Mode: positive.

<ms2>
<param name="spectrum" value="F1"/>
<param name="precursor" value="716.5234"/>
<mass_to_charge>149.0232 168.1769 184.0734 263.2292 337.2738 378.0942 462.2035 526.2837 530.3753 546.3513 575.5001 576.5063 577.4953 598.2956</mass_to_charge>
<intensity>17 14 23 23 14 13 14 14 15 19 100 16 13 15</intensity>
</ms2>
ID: Tentative composition C39H75NO8P+. It comes off at 7.4 min.

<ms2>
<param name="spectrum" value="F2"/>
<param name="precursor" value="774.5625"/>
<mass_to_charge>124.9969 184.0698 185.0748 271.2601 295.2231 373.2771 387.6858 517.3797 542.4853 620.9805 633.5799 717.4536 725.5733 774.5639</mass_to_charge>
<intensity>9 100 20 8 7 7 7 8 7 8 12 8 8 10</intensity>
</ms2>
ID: Tentative composition C42H81NO9P+. It comes off at 8.4 min.

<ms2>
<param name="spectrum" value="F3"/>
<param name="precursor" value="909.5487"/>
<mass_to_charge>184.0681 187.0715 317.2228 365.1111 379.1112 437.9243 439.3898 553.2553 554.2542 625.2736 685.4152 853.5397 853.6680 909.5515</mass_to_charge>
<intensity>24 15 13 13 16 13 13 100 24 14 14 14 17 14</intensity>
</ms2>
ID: Tentatively the lipid PI 38:4 (C47H83O13P, [M+Na]+). A better scan would help confirm this. (p = 0.69). It comes off at 8.6 min.
Annotated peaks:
- 909.5515 precursor
- 625.2736 C29H47NaO11P+

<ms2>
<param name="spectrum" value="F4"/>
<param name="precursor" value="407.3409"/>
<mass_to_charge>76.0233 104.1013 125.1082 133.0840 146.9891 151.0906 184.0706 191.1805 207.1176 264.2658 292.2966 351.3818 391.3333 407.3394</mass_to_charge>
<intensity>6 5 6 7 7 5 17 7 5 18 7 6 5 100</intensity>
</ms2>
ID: Fragments with one fitting formula: 125.1082 C7H13N2+. It comes off at 8.6 min.

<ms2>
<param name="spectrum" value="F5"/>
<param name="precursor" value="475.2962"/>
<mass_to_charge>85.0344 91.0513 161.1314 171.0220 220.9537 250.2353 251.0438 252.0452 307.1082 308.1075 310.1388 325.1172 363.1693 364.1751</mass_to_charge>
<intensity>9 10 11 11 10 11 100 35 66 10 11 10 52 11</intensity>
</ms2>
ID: Tentative composition C28H44O4P+. Likely class: Organic phosphoric acids and derivatives. (p = 0.77). It comes off at 8.3 min.
Annotated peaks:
- 363.1693 C20H28O4P+
- 307.1082 C16H20O4P+
- 251.0438 C12H12O4P+
- 161.1314 C12H17+
Candidates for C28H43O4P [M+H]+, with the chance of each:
- 0.30 CC(C)(C)CC(C)(C)c1ccc(OP(=O)(O)Oc2ccc(C(C)(C)CC(C)(C)C)cc2)cc1
- 0.07 bis(4-tert-butylphenyl) 2-ethylhexyl phosphate, CCCCC(CC)COP(=O)(Oc1ccc(C(C)(C)C)cc1)Oc1ccc(C(C)(C)C)cc1
- 0.06 bis(2,4-ditert-butylphenyl) hydrogen phosphate, CC(C)(C)c1ccc(OP(=O)(O)Oc2ccc(C(C)(C)C)cc2C(C)(C)C)c(C(C)(C)C)c1
- 0.05 bis(4-octylphenyl) hydrogen phosphate, CCCCCCCCc1ccc(OP(=O)(O)Oc2ccc(CCCCCCCC)cc2)cc1
- 0.52 other

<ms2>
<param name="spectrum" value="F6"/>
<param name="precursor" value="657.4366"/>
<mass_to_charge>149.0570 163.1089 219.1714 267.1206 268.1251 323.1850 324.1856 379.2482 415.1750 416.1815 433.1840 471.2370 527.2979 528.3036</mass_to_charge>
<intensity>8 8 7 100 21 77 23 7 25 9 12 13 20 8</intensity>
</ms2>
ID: [M+H]+ of C39H60O8; best candidate, uncertain: CC(C)(C)c1cc(CCC(=O)OCC(CO)(CO)COC(=O)CCc2cc(C(C)(C)C)c(O)c(C(C)(C)C)c2)cc(C(C)(C)C)c1O. Likely class: Benzene and substituted derivatives. (p = 0.64). It comes off at 8.5 min.
Annotated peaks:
- 527.2979 C31H43O7+
- 471.2370 C27H35O7+
- 433.1840 C23H29O8+
- 415.1750 C23H27O7+
- 379.2482 C22H35O5+
- 323.1850 C18H27O5+
- 267.1206 C14H19O5+
Candidates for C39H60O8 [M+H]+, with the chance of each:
- 0.64 CC(C)(C)c1cc(CCC(=O)OCC(CO)(CO)COC(=O)CCc2cc(C(C)(C)C)c(O)c(C(C)(C)C)c2)cc(C(C)(C)C)c1O
- 0.07 CC(C)(C)c1cc(CCC(=O)OCC(C)(COC(=O)CCc2cc(C(C)(C)C)c(O)c(C(C)(C)C)c2)C(O)O)cc(C(C)(C)C)c1O
- 0.29 other

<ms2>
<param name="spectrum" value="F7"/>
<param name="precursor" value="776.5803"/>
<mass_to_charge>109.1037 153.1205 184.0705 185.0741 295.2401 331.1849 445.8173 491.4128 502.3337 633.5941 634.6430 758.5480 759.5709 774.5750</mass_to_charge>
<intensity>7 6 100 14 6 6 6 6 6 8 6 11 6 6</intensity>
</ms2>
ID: Tentative composition C42H83NO9P+. It comes off at 8.4 min.

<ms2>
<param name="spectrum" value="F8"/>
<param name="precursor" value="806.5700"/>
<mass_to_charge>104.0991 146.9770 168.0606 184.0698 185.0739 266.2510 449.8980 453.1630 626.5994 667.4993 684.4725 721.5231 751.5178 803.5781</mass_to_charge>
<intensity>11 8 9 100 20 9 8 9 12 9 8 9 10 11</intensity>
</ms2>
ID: Tentative composition C46H81NO8P+. It comes off at 7.7 min.

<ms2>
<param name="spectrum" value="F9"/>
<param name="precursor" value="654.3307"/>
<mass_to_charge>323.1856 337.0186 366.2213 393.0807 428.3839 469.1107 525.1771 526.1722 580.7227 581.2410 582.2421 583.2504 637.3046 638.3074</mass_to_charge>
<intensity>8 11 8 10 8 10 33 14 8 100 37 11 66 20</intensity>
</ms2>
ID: Tentative composition C33H54NO8P2+. This spectrum alone may not be enough to confirm it. (p = 0.67). It comes off at 8.7 min.
Annotated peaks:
- 637.3046 C33H51O8P2+ loss of NH3
- 581.2410 C29H43O8P2+ loss of C4H11N
- 526.1722 C24H34NO8P2+
- 525.1771 C25H35O8P2+
- 323.1856 C18H27O5+
Candidates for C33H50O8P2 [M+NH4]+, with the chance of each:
- 0.34 CC(C)(C)c1ccc(OP2(=O)OCC3(CO2)COP(=O)(Oc2ccc(C(C)(C)C)cc2C(C)(C)C)OC3)c(C(C)(C)C)c1
- 0.66 other

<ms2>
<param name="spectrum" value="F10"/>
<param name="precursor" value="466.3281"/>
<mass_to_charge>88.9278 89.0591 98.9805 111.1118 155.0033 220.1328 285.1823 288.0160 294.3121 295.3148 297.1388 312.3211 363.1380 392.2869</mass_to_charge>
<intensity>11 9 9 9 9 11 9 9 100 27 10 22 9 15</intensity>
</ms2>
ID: Tentatively the lipid LPE O-18:1 (C23H48NO6P, [M+H]+). (p = 0.57). It comes off at 7.6 min.
Annotated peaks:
- 294.3121 C20H40N+
- 285.1823 C12H30O5P+
- 220.1328 C13H18NO2+

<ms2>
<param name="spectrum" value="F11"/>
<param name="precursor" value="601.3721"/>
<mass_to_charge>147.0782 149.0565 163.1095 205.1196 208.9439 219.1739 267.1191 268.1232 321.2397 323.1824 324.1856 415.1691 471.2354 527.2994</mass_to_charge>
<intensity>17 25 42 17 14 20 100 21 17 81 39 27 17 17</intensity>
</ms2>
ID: Tentative composition C35H53O8+. A better scan would help confirm this. It comes off at 8.5 min.

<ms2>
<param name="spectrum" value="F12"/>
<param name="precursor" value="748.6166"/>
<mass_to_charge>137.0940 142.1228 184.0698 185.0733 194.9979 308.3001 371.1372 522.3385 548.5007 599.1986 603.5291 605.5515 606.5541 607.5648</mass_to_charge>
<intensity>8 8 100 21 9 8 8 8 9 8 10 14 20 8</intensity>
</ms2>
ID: Tentative composition C42H87NO7P+. It comes off at 8.3 min.

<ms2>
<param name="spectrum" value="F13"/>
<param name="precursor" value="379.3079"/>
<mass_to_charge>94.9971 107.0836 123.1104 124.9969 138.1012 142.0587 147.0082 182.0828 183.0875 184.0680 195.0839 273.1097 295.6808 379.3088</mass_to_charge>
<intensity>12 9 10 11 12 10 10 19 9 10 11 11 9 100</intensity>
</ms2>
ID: Tentative composition C24H40N2Na+. A better scan would help confirm this. It comes off at 7.9 min.

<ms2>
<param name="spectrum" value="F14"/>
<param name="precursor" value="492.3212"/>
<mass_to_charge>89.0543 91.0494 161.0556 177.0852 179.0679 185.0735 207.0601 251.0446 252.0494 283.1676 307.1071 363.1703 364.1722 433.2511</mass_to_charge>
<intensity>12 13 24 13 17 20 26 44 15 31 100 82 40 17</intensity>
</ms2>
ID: Tentative composition C30H42N3O3+. A better scan would help confirm this. (p = 0.76). It comes off at 8.3 min.
Annotated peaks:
- 363.1703 C22H23N2O3+
- 307.1071 C18H15N2O3+
- 283.1676 C19H23O2+
- 91.0494 C2H7N2O2+

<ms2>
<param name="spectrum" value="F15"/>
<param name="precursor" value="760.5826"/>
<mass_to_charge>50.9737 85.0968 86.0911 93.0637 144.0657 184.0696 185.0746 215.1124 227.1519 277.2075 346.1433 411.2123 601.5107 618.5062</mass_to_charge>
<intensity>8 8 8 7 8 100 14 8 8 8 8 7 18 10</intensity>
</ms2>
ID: The ion is C42H83NO8P+. It comes off at 8.0 min.

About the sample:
Study organism: Homo sapiens
Mass spectrometer: maXis
Preparation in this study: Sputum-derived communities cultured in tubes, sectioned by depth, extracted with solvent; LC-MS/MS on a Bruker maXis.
Treatment: untreated
Material: sputum culture section
Title: 3D WinCF Tubes
Repository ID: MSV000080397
